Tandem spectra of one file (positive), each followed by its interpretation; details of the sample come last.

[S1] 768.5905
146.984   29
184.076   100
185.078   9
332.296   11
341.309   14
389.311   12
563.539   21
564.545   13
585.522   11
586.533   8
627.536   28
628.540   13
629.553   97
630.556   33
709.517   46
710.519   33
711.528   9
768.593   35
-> Losses from the precursor: C3H9N to 709.517. Tentatively the lipid PC O-36:4 (C44H82NO7P, [M+H]+). This scan alone may not settle the call. (p = 0.66). It comes off at 680 s.

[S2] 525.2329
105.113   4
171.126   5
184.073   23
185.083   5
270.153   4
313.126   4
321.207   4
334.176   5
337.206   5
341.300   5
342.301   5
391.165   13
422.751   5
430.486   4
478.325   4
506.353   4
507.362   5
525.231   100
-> By mass alone: 105.113 C3H13N4+. It comes off at 524 s.

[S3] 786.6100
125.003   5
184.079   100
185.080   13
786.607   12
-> Ion formula probably C44H85NO8P+. This scan alone may not settle the call. (p = 0.73). It comes off at 635 s.

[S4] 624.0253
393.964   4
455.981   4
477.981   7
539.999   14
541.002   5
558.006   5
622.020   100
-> Reads as inorganic or metal-containing ion. (p = 0.80). It comes off at 805 s.

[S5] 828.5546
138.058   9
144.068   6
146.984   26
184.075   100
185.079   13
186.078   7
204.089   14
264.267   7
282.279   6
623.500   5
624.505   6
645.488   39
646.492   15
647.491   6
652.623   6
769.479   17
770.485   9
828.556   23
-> Losses from the precursor: C3H9N to 769.479. C48H79NO8P+; most likely C48H78NO8P as [M+H]+. No structure assigned. Likely class: Glycerophospholipids. (p = 0.87). It comes off at 701 s.

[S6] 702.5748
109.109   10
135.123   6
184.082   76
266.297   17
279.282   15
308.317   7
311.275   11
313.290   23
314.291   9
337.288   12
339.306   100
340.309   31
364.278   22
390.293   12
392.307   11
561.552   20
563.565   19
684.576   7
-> No annotation. It comes off at 725 s.

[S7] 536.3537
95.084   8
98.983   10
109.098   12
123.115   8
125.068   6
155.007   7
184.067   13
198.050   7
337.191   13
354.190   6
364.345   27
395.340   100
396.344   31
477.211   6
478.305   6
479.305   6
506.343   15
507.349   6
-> Losses from the precursor: CH2O to 506.343, C2H8NO4P to 395.340. It comes off at 471 s.

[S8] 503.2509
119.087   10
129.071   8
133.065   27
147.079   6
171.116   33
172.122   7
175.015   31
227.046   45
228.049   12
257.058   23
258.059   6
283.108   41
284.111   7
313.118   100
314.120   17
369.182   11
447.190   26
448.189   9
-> Losses from the precursor: C4H8 to 447.190. Ion formula probably C28H40O6P+. (p = 0.52). It comes off at 524 s.

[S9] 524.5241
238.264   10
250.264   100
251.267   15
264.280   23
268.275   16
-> Ranked ion formulas (unconfirmed): C37H66N+ 0.42; C34H70NS+ 0.09. It comes off at 754 s.

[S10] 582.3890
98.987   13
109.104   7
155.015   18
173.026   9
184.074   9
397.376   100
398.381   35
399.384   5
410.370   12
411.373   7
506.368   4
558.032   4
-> Ranked ion formulas (unconfirmed): C32H57NO6P+ 0.08. It comes off at 509 s.

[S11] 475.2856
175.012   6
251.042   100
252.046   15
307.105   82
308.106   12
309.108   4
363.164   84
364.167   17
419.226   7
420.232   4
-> Ion formula probably C24H44O7P+. Another ion of the same compound would help confirm this. Much of the strong signal is not assigned to this ion. It comes off at 486 s.

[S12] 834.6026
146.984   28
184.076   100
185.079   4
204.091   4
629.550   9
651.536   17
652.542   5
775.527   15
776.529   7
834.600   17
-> Losses from the precursor: C3H9N to 775.527. Likely the lipid PC 40:6 (C48H84NO8P, [M+H]+). This scan alone may not settle the call. (p = 0.86). It comes off at 642 s.

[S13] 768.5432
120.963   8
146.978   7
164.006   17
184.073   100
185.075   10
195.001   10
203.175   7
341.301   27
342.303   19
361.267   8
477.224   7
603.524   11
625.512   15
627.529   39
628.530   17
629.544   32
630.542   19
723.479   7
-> Losses from the precursor: C2H8NO4P to 627.529. It comes off at 466 s.

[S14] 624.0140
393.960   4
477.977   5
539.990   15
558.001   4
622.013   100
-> Reads as inorganic or metal-containing ion. (p = 0.80). It comes off at 469 s.

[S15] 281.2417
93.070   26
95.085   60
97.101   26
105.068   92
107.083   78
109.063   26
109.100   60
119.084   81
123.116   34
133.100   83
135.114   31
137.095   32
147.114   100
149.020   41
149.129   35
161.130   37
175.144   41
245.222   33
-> Losses from the precursor: 2 H2O to 245.222. It comes off at 520 s.

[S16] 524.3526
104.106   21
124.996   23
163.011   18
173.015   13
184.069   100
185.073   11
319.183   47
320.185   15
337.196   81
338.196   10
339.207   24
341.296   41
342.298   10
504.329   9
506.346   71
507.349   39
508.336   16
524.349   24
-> Losses from the precursor: H2O to 506.346. By mass alone: 104.106 C5H14NO+. Possible markers: 104.106 (choline). It comes off at 472 s.

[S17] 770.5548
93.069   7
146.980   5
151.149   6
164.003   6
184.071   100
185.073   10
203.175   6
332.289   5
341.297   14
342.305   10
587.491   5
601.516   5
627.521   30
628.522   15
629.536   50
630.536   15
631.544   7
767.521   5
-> Losses from the precursor: C2H8NO4P to 629.536. By mass alone: 151.149 C11H19+. It comes off at 529 s.

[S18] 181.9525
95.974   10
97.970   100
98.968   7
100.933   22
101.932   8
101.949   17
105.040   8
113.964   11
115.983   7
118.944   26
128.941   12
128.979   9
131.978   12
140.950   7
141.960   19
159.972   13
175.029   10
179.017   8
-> Reads as inorganic or metal-containing ion. This scan alone may not settle the call. (p = 0.73). It comes off at 1004 s.

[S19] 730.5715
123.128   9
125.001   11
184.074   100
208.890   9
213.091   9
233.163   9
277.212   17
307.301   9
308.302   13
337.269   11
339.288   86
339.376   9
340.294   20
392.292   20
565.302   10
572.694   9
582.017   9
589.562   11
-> Ion formula probably C41H81NO7P+. Likely class: Glycerophospholipids. (p = 0.79). It comes off at 988 s.

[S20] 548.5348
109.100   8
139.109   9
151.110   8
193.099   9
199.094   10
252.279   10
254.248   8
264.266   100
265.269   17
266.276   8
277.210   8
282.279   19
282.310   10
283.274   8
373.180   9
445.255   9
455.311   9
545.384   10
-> Ion formula probably C36H70NO2+. It comes off at 795 s.

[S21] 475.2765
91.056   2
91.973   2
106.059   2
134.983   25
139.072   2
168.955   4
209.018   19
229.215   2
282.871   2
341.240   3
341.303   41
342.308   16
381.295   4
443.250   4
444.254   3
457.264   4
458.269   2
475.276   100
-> Losses from the precursor: CH4O to 443.250. [M+Na]+ of C22H45O7P; a weak lead is CCCCCCCCCCCCCCCCCC(=O)OCC(O)COP(=O)(O)OC or something close to it. Likely class: Glycerophospholipids. (p = 0.52). It comes off at 456 s.
Possible structures for C22H45O7P [M+Na]+ (probability): CCCCCCCCCCCCCCCCCC(=O)OCC(O)COP(=O)(O)OC, p=34%; CCCCCCCCCCCCCCCCCC(=O)OC(CO)COP(=O)(O)OC (in silico), p=4%; something else, p=62%

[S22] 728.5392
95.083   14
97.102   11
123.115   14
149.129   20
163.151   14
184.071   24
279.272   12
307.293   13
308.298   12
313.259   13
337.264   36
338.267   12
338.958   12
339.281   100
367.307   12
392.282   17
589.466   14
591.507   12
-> By mass alone: 97.102 C7H13+. It comes off at 602 s.

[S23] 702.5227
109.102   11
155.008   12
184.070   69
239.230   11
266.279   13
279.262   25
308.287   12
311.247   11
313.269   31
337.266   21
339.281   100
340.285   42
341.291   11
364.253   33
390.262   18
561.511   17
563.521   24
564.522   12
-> Losses from the precursor: C2H8NO4P to 561.511. It comes off at 695 s.

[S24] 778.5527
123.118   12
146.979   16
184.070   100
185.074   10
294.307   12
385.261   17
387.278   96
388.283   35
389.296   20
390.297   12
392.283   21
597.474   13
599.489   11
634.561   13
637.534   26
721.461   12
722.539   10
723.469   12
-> Losses from the precursor: C2H8NO4P to 637.534. Ion formula probably C41H81NO10P+. This scan alone may not settle the call. (p = 0.67). It comes off at 588 s.

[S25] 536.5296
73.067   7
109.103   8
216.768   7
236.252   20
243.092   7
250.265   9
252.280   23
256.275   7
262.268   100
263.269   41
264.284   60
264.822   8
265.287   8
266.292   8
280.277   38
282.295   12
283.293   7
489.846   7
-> By mass alone: 109.103 C8H13+, 73.067 C4H9O+. It comes off at 746 s.

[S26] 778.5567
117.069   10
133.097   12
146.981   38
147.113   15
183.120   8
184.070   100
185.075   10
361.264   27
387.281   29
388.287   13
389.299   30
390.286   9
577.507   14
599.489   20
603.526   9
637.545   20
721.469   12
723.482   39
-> Losses from the precursor: C2H8NO4P to 637.545. It comes off at 493 s.

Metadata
Organism or sample type: Homo sapiens
MS platform: maXis
This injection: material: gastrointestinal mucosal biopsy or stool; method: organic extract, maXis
Data set: Human dataset
Tags: Human, Gastrointestinal tract
